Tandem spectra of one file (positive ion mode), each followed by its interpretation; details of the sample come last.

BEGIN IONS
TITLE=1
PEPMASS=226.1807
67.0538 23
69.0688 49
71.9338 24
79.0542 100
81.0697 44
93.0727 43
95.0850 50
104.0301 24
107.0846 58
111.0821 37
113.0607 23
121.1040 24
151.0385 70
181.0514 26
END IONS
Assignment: Tentative composition C13H24NO2+. Some main peaks are unassigned, so the spectrum may be mixed. Retention time: 352 s.

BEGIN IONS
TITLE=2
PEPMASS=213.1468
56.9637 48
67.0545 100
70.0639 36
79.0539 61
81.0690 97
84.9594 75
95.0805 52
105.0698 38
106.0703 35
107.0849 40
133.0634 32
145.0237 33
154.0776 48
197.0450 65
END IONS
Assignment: Low-mass fragments fit 107.0849 C8H11+, 79.0539 C6H7+, 67.0545 C5H7+. No confident formula. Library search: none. Retention time: 352 s.

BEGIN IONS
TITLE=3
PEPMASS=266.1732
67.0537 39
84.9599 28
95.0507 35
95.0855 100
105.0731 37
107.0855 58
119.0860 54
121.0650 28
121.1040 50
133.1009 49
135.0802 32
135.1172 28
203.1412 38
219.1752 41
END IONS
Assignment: Low-mass fragments fit 133.1009 C10H13+, 107.0855 C8H11+, 95.0855 C7H11+, 67.0537 C5H7+. No confident formula. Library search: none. Retention time: 355 s.

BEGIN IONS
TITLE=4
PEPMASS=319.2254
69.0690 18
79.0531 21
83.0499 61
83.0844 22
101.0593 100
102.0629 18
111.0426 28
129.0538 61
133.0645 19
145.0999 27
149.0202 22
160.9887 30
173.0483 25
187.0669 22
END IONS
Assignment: Low-mass fragments fit 83.0844 C6H11+, 83.0499 C5H7O+, 69.0690 C5H9+. No confident formula. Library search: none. Retention time: 365 s.

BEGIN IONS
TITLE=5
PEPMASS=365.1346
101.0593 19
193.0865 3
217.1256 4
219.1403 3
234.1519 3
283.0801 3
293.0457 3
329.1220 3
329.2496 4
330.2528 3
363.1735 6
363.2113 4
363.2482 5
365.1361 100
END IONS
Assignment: No confident formula. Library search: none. Retention time: 369 s.

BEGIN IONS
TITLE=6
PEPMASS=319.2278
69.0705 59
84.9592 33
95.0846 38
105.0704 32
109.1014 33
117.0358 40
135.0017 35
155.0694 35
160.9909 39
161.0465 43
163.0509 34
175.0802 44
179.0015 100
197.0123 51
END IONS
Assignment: Tentative composition C20H31O3+. Some main peaks are unassigned, so the spectrum may be mixed. Retention time: 379 s.

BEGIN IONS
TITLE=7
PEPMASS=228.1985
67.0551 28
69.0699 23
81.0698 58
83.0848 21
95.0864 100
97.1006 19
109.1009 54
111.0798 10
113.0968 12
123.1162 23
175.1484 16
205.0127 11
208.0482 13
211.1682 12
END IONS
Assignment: Low-mass fragments fit 113.0968 C7H13O+, 95.0864 C7H11+, 67.0551 C5H7+. No confident formula. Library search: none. Retention time: 382 s.

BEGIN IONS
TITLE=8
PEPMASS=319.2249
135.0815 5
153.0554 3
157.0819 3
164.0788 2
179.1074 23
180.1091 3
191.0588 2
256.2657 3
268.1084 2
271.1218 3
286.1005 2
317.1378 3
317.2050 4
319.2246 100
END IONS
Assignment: No confident formula. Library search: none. Retention time: 385 s.

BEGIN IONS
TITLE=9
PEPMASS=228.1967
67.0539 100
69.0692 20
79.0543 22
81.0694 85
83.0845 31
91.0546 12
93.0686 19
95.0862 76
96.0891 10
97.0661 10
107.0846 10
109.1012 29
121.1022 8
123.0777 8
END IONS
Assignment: Tentative composition C13H26NO2+. Confidence 0.85. Retention time: 385 s.
Fragment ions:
  67.0539 = C5H7+
  69.0692 = C5H9+
  79.0543 = C6H7+
  81.0694 = C6H9+
  83.0845 = C6H11+
  91.0546 = C7H7+
  95.0862 = C7H11+
  107.0846 = C8H11+
  109.1012 = C8H13+

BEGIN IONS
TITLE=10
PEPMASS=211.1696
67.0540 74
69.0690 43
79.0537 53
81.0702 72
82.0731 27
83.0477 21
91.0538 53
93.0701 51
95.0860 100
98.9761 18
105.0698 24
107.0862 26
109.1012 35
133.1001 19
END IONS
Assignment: Low-mass fragments fit 109.1012 C8H13+, 107.0862 C8H11+, 95.0860 C7H11+, 93.0701 C7H9+, 81.0702 C6H9+, 79.0537 C6H7+, 69.0690 C5H9+, 67.0540 C5H7+. No confident formula. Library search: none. Retention time: 391 s.

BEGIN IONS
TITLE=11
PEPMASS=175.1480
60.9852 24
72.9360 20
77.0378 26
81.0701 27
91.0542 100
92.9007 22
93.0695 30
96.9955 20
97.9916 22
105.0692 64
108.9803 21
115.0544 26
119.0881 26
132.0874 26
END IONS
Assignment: Composition C13H19+; not identified further. Some main peaks are unassigned, so the spectrum may be mixed. Retention time: 392 s.

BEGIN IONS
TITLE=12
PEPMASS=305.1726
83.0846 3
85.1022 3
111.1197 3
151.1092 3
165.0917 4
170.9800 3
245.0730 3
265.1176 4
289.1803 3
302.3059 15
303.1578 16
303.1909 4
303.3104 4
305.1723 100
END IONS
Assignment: Low-mass fragments fit 85.1022 C6H13+, 83.0846 C6H11+. No confident formula. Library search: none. Retention time: 438 s.

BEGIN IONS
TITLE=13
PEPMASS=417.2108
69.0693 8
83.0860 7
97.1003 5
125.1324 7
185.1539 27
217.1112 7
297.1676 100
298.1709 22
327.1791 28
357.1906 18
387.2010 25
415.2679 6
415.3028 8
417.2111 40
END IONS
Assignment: Precursor loses CH2O to 387.2010, C2H4O2 to 357.1906. Low-mass fragments fit 125.1324 C9H17+, 83.0860 C6H11+, 69.0693 C5H9+. No confident formula. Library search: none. Retention time: 524 s.

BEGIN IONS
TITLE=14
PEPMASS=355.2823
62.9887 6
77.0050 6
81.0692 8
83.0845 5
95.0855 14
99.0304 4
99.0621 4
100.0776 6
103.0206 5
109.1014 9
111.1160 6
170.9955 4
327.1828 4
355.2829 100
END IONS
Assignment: Low-mass fragments fit 111.1160 C8H15+, 109.1014 C8H13+, 95.0855 C7H11+, 83.0845 C6H11+, 81.0692 C6H9+. No confident formula. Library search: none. Retention time: 598 s.

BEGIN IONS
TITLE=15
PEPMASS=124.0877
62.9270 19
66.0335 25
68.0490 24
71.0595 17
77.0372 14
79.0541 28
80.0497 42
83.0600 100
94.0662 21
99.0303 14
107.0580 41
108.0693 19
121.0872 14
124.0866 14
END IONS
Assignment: Tentative composition C6H10N3+. Retention time: 722 s.

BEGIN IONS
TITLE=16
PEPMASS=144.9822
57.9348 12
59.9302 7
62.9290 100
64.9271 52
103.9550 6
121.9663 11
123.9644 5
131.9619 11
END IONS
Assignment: Likely inorganic or metal-containing ion. Confidence 0.80. Retention time: 785 s.

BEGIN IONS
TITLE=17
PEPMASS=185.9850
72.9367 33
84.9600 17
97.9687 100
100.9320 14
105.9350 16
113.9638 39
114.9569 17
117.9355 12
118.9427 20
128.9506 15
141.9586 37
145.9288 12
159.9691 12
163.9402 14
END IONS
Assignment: Likely inorganic or metal-containing ion. Confidence 0.80. Retention time: 798 s.

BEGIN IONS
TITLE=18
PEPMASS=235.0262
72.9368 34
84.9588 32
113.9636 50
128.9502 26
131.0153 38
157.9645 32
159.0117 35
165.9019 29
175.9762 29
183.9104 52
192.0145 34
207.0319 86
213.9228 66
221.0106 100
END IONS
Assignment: Precursor loses CO to 207.0319. No confident formula. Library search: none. Retention time: 801 s.

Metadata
Source: Pseudomonas psychrophila
Extract: acetonitrile
Method: Bruker Impact II qTOF, 100% methanol
Strain: JB418
Medium: 10% cheese curd agar
Data set: 20200311 Pseudomonas psychrophila sp JB418 MS2
MassIVE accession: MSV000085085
